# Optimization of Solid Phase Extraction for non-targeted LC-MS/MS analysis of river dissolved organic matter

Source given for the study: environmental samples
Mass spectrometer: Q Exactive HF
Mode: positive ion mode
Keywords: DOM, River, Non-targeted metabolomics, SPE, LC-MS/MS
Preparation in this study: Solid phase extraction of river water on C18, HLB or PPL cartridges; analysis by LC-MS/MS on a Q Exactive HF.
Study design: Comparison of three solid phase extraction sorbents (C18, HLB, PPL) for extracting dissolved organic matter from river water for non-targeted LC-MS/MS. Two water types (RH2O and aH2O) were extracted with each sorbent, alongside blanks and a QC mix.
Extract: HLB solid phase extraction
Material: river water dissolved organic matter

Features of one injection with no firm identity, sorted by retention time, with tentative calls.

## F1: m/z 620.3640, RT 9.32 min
* 55.0549:8 C4H7+
* 67.0546:12 C5H7+
* 74.0969:13
* 83.0857:15 C6H11+
* 97.1016:52 C7H13+
* 107.0855:13 C8H11+
* 125.0963:64 C8H13O+
* 135.0805:10 C9H11O+
* 153.0909:24 C9H13O2+
* 171.1009:11 C9H15O3+
* 189.1122:59 C9H17O4+
* 217.0449:39
* 227.1279:100 C12H19O4+
* 245.1392:9 C12H21O5+
* 303.3219:9
* 379.2086:8
* 397.2225:37 C21H33O7+
* 415.2320:38
Interpretation: Best ion formula, uncertain: C30H54NO12+.

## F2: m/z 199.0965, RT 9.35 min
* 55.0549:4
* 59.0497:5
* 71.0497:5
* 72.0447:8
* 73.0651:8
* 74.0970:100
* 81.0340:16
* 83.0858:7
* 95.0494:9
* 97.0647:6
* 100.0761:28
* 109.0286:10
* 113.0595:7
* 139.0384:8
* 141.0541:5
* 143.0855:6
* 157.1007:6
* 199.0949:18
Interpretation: Best ion formula, uncertain: C10H15O4+. Much of the strong signal is not assigned to this ion.

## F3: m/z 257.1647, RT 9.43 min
* 59.0498:6 C3H7O+ (C13H14N2 lost)
* 73.0653:7 C4H9O+ (C12H12N2 lost)
* 95.0864:4 C7H11+ (C9H10N2O lost)
* 141.0542:6
* 171.1177:4 C13H15+ (C3H6N2O lost)
* 173.0710:100 C10H9N2O+ (C6H12 lost)
* 257.1624:17 C16H21N2O+ (precursor)
Interpretation: Best ion formula, uncertain: C16H21N2O+.

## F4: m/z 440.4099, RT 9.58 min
* 57.0705:20 C4H9+
* 59.0498:100 C3H7O+
* 62.0607:22 C2H8NO+
* 74.0968:10 C4H12N+
* 81.0703:5 C6H9+
* 84.0812:5 C5H10N+
* 85.0653:13 C5H9O+
* 89.0600:10
* 102.0918:23 C5H12NO+
* 103.0390:9 C4H7O3+
* 115.1119:12 C7H15O+
* 117.0911:6 C6H13O2+
* 123.1165:5 C9H15+
* 173.1530:7 C10H21O2+
* 283.2631:50 C18H35O2+ (C9H19NO lost)
* 300.2893:10 C18H38NO2+ (C9H16O lost)
* 340.3210:57 C21H42NO2+ (C6H12O lost)
* 440.4091:41 C27H54NO3+ (precursor)
Interpretation: Best ion formula, uncertain: C27H54NO3+.

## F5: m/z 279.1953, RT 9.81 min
* 57.0705:20 C4H9+
* 67.0547:2 C5H7+
* 69.0705:7 C5H9+
* 81.0702:2 C6H9+ (C11H18O3 lost)
* 95.0857:2 C7H11+ (C10H16O3 lost)
* 121.1012:2 C9H13+ (C8H14O3 lost)
* 133.0649:2 C9H9O+ (C8H18O2 lost)
* 149.0961:7 C10H13O+ (C7H14O2 lost)
* 163.1118:3 C11H15O+ (C6H12O2 lost)
* 167.0700:2 C9H11O3+ (C8H16 lost)
* 191.1062:6 C12H15O2+ (C5H12O lost)
* 205.1587:4 C14H21O+ (C3H6O2 lost)
* 219.1744:10 C15H23O+ (C2H4O2 lost)
* 223.1325:7 C13H19O3+ (C4H8 lost)
* 247.1694:1 C16H23O2+ (CH4O lost)
* 249.1494:2 C15H21O3+ (C2H6 lost)
* 264.1714:6
* 279.1954:100 C17H27O3+ (precursor)
Interpretation: C17H27O3+; most likely C17H26O3 as [M+H]+. No structure assigned.

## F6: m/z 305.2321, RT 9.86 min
* 57.0705:33 C4H9+
* 59.0499:11 C3H7O+
* 71.0861:40 C5H11+
* 81.0703:7 C6H9+
* 85.1016:26 C6H13+
* 87.0446:52 C4H7O2+
* 89.0601:35 C4H9O2+
* 90.9770:4
* 95.0859:8 C7H11+
* 103.0394:100 C4H7O3+
* 107.0708:17 C4H11O3+ (C12H22O2 lost)
* 107.0861:6 C8H11+ (C8H22O5 lost)
* 109.1013:5 C8H13+ (C8H20O5 lost)
* 119.0705:45 C5H11O3+ (C11H22O2 lost)
* 121.1015:5 C9H13+ (C7H20O5 lost)
* 147.0655:8 C6H11O4+ (C10H22O lost)
* 165.0753:5 C6H13O5+ (C10H20 lost)
Interpretation: Best ion formula, uncertain: C16H33O5+.
Ranked candidates for C16H32O5 [M+H]+: 2-[2-(2-decoxyethoxy)ethoxy]acetic acid, CCCCCCCCCCOCCOCCOCC(=O)O (in silico) 15%; other 85%

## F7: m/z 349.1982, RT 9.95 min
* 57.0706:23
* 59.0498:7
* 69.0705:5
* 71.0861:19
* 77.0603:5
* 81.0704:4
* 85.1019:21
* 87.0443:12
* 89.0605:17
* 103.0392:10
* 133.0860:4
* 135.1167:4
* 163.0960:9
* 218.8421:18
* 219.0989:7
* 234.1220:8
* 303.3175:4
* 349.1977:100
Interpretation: Small ions: 135.1167 C10H15+, 133.0860 C6H13O3+, 103.0392 C4H7O3+, 87.0443 C4H7O2+, 81.0704 C6H9+, 77.0603 C3H9O2+, 71.0861 C5H11+, 69.0705 C5H9+, 59.0498 C3H7O+.

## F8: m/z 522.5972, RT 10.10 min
* 55.0544:1 C4H7+
* 57.0705:15 C4H9+
* 58.0648:4 C3H8N+
* 59.0498:3
* 71.0861:7 C5H11+
* 74.0969:10 C4H12N+
* 85.1014:4 C6H13+
* 197.8497:1
* 270.3158:3 C18H40N+
* 305.2474:1
* 419.3112:3
* 435.3077:17
* 522.5969:100 C36H76N+ (precursor)
Interpretation: Ion formula C36H76N+; adduct and structure open. Class: Organonitrogen compounds.
